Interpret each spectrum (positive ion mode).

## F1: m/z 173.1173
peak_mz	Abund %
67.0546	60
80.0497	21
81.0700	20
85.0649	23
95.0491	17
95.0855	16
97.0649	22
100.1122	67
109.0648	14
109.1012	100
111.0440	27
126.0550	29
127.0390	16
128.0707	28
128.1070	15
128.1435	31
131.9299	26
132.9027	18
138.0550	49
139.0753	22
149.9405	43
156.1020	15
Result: Likely formula C9H16O3 ([M+H]+, ion C9H17O3+). Some main peaks are unassigned, so the spectrum may be mixed. RT = 1.7 min

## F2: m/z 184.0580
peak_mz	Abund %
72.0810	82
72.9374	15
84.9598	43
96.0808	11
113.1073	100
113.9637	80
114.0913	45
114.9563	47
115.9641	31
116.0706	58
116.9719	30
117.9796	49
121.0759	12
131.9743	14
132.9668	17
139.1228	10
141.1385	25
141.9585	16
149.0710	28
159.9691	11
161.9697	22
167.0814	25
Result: Ion formula probably C6H11NNaO4+. Some main peaks are unassigned, so the spectrum may be mixed. RT = 5.1 min

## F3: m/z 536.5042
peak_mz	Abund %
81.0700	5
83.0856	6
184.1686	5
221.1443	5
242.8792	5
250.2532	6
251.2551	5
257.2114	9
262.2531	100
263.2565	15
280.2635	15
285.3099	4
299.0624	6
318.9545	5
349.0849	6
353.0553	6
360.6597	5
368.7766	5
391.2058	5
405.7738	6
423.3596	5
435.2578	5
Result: Likely formula C34H65NO3 ([M+H]+, ion C34H66NO3+). Likely class: Sphingolipids. This scan alone may not settle the call. RT = 6.7 min.
Annotated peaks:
- 280.2635 C18H34NO+
- 262.2531 C18H32N+
- 257.2114 C15H29O3+
- 250.2532 C17H32N+
- 83.0856 C6H11+
- 81.0700 C6H9+

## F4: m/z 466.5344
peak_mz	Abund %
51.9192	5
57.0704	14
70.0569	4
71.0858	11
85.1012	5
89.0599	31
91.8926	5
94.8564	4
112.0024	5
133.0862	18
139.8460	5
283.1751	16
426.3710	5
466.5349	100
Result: Small ions: 133.0862 C6H13O3+, 89.0599 C4H9O2+, 85.1012 C6H13+, 71.0858 C5H11+, 57.0704 C4H9+. No formula scored well. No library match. RT = 7.0 min

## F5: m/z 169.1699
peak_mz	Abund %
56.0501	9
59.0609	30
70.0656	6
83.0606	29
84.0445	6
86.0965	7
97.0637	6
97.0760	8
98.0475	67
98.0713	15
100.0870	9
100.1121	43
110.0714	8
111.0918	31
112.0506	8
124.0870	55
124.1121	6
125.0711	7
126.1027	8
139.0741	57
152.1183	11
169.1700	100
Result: Ion formula probably C10H21N2+. This ion alone may not settle the call. RT = 8.0 min

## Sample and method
Instrument: Q Exactive
Study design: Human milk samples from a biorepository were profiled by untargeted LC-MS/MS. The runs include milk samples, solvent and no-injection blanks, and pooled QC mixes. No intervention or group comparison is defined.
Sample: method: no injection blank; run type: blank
Tags: Human milk, Breastmilk
Repository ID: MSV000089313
